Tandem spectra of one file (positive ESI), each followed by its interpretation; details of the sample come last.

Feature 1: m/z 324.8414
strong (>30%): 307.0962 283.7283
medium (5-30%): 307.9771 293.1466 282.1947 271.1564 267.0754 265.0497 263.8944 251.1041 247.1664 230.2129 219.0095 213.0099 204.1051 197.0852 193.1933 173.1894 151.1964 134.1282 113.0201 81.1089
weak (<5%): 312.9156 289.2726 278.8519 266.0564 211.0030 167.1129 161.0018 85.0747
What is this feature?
Likely inorganic or metal-containing ion. This scan alone may not settle the call. Estimated probability 0.78. RT 1.4 min.

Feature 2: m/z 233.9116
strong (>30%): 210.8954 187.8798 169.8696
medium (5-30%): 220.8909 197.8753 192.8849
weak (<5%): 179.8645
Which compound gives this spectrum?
Likely inorganic or metal-containing ion. Estimated probability 0.80. RT 1.4 min.

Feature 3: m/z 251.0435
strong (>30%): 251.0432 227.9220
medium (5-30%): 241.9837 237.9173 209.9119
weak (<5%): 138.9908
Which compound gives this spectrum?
Likely inorganic or metal-containing ion. Estimated probability 0.80. RT 1.5 min.

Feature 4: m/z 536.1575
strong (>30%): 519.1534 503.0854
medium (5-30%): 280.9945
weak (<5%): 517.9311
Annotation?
Likely siloxane background ion. This scan alone may not settle the call. Estimated probability 0.93. RT 1.6 min.

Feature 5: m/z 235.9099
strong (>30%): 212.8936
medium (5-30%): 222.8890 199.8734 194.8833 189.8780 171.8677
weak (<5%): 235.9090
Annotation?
Likely inorganic or metal-containing ion. Estimated probability 0.80. RT 1.6 min.

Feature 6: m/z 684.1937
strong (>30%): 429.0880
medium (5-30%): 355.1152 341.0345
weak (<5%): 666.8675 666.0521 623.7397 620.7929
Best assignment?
Likely siloxane background ion. This scan alone may not settle the call. Estimated probability 0.93. RT 1.7 min.

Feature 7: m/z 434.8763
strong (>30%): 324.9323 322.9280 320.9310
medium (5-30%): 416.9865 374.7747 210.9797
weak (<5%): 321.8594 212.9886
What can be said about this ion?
Likely inorganic or metal-containing ion. Estimated probability 0.65. RT 1.7 min.

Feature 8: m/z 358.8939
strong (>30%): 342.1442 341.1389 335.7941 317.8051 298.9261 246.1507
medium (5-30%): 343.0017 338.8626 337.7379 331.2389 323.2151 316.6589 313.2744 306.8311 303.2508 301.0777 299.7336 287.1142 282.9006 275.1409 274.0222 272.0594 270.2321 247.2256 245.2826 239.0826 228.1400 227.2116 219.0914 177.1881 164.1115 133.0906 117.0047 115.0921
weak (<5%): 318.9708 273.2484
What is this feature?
Likely inorganic or metal-containing ion. This scan alone may not settle the call. Estimated probability 0.78. RT 1.7 min.

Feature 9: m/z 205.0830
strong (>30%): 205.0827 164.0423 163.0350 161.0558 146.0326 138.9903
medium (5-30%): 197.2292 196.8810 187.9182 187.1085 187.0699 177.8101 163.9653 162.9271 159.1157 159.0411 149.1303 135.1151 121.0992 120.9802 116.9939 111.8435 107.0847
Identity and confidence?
Losses from the precursor: C3H6 to 163.0350, C2H6O to 159.0411. Low-mass fragments fit 107.0847 C8H11+. RT 1.9 min.

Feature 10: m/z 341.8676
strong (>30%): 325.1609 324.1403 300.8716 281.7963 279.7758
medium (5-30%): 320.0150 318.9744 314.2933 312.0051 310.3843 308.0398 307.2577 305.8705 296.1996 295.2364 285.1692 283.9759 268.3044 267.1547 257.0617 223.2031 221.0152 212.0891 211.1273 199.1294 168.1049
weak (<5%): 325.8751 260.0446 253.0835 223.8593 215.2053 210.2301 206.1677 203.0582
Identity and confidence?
Likely inorganic or metal-containing ion. This scan alone may not settle the call. Estimated probability 0.76. RT 1.9 min.

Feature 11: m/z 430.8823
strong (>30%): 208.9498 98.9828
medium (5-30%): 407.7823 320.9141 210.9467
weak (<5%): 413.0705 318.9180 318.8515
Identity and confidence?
Likely inorganic or metal-containing ion. Estimated probability 0.80. RT 2.1 min.

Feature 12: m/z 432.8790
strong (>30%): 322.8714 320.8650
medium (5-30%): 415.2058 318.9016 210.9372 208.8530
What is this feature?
Likely inorganic or metal-containing ion. Estimated probability 0.80. RT 2.2 min.

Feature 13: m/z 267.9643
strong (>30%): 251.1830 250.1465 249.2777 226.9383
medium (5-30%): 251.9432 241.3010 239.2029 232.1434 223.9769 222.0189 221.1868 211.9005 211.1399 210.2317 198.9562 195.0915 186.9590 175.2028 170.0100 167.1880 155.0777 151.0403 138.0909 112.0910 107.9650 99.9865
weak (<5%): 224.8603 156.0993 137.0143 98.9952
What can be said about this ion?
Likely inorganic or metal-containing ion. This scan alone may not settle the call. Estimated probability 0.78. RT 2.2 min.

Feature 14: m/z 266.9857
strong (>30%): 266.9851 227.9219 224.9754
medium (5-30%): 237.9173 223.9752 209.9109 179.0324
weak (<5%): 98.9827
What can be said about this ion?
Likely inorganic or metal-containing ion. Estimated probability 0.80. RT 2.2 min.

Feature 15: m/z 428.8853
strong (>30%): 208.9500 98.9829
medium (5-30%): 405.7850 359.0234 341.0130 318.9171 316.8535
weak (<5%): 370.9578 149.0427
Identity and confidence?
Likely inorganic or metal-containing ion. Estimated probability 0.80. RT 2.3 min.

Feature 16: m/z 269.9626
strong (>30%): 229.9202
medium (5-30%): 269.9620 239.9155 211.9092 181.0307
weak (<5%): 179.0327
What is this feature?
Likely inorganic or metal-containing ion. Estimated probability 0.80. RT 2.3 min.

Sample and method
Sample origin: Homo sapiens
Acquired on: LTQ Orbitrap Velos
Time: 48 h
Method: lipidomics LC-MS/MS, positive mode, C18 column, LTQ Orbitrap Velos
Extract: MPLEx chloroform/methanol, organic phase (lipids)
Material: cultured lung cells, lipid extract
Treatment: pandemic H1N1 influenza virus (Cal04)
Strain: Calu-3
Data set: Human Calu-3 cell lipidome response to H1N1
Tags: omics, lipidomics, H7N9
